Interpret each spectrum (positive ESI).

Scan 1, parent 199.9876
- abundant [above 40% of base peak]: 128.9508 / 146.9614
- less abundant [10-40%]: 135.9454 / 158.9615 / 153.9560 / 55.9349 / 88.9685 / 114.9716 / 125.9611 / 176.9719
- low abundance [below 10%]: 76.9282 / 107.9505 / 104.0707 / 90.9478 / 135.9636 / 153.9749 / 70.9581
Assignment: Reads as inorganic or metal-containing ion. It comes off at 609 s.

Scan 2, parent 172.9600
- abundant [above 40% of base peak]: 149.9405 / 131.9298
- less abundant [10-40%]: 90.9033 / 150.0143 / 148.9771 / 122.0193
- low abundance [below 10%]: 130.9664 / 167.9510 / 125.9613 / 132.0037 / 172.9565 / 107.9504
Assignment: Reads as inorganic or metal-containing ion. It comes off at 608 s.

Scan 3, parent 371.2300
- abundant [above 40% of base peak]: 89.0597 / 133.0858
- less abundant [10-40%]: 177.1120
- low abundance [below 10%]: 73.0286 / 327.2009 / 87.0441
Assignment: [M+H]+ of C16H34O9; best candidate, uncertain: Octaethylene glycol, OCCOCCOCCOCCOCCOCCOCCOCCO. It comes off at 611 s.
Peak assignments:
  m/z 73.0286 C3H5O2+
  m/z 87.0441 C4H7O2+
  m/z 89.0597 C4H9O2+
  m/z 177.1120 C8H17O4+
  m/z 327.2009 C14H31O8+ (loss of C2H4O)
Structure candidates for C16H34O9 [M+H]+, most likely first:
  0.66 Octaethylene glycol, OCCOCCOCCOCCOCCOCCOCCOCCO
  0.34 none of these

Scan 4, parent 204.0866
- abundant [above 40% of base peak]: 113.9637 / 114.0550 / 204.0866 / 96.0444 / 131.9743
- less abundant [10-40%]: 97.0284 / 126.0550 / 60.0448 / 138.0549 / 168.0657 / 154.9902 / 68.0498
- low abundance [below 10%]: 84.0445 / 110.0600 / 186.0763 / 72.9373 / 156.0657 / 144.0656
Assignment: Best ion formula, uncertain: C8H14NO5+. It comes off at 603 s.
Peak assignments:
  m/z 60.0448 C2H6NO+
  m/z 68.0498 C4H6N+
  m/z 84.0445 C4H6NO+
  m/z 96.0444 C5H6NO+
  m/z 97.0284 C5H5O2+
  m/z 110.0600 C6H8NO+ (loss of C2H6O4)
  m/z 114.0550 C5H8NO2+ (loss of C3H6O3)
  m/z 126.0550 C6H8NO2+ (loss of C2H6O3)
  m/z 138.0549 C7H8NO2+ (loss of CH6O3)
  m/z 144.0656 C6H10NO3+ (loss of C2H4O2)
  m/z 156.0657 C7H10NO3+ (loss of CH4O2)
  m/z 168.0657 C8H10NO3+ (loss of 2 H2O)
  m/z 186.0763 C8H12NO4+ (loss of H2O)
  m/z 204.0866 precursor

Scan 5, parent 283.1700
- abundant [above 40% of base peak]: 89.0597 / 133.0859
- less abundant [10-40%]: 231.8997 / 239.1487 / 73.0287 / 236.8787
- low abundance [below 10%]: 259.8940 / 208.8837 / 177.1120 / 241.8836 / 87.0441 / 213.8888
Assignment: Low-mass fragments fit 89.0597 C4H9O2+, 87.0441 C4H7O2+, 73.0287 C3H5O2+. Commonly read as 89.0597 (polyethylene glycol unit), though other structures fit. It comes off at 607 s.

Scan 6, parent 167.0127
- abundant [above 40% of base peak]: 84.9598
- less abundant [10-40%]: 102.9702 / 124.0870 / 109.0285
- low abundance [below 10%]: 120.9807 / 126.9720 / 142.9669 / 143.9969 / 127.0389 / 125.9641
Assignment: Reads as inorganic or metal-containing ion. It comes off at 600 s.

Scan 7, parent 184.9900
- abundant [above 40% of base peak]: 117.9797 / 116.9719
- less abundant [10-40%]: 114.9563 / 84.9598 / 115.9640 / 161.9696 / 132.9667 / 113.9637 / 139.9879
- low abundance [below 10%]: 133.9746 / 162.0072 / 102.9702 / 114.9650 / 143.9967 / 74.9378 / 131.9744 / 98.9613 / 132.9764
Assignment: Reads as inorganic or metal-containing ion. It comes off at 606 s.

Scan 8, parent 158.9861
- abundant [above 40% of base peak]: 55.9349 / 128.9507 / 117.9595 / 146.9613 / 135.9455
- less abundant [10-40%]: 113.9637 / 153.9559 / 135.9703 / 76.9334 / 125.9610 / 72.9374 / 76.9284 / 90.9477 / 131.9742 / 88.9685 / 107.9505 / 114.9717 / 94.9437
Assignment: Reads as inorganic or metal-containing ion. It comes off at 605 s.

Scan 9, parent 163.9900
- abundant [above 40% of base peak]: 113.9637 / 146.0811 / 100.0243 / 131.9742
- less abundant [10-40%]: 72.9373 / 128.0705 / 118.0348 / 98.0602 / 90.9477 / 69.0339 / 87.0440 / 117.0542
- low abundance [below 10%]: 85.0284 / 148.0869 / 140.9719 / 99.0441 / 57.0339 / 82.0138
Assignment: Reads as inorganic or metal-containing ion. A better scan would help confirm this. It comes off at 602 s.

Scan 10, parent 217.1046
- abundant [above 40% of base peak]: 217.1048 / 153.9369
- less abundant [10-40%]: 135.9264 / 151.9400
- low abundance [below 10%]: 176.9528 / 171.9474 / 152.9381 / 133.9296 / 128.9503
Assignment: Reads as inorganic or metal-containing ion. It comes off at 602 s.

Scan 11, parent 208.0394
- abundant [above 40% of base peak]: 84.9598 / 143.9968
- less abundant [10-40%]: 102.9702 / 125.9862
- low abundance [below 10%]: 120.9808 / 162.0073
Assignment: Probably not a sample metabolite as such: calcium adduct ion, CaC7H10N3O2+. It comes off at 609 s.

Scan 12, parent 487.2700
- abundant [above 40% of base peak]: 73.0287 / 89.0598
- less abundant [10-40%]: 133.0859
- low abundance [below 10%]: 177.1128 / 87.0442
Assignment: Ranked ion formulas (unconfirmed): C28H39O7+, score 0.61. If C28H39O7+: main product ions: 87.0442 C4H7O2+, 73.0287 C3H5O2+. It comes off at 603 s.

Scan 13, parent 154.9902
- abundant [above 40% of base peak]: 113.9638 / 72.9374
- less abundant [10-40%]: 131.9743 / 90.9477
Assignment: Reads as inorganic or metal-containing ion. It comes off at 609 s.

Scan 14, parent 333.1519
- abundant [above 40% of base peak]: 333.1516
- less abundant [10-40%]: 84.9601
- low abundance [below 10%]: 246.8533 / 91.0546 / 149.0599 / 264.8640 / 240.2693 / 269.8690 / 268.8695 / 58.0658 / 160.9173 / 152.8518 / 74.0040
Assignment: Ion formula C13H26NaO8+; adduct and structure open. Another ion of the same compound would help confirm this. It comes off at 606 s.

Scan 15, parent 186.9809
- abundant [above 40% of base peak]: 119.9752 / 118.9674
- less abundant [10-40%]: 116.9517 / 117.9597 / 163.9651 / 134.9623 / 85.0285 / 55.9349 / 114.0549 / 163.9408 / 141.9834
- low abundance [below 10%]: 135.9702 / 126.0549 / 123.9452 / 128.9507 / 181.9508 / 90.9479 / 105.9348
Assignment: Reads as inorganic or metal-containing ion. It comes off at 605 s.

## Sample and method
Instrument: Q Exactive
Study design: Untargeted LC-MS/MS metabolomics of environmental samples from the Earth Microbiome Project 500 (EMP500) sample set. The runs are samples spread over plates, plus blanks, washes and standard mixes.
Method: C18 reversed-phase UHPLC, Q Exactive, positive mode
Run type: blank
Dataset: EMP 500 Metabolomics
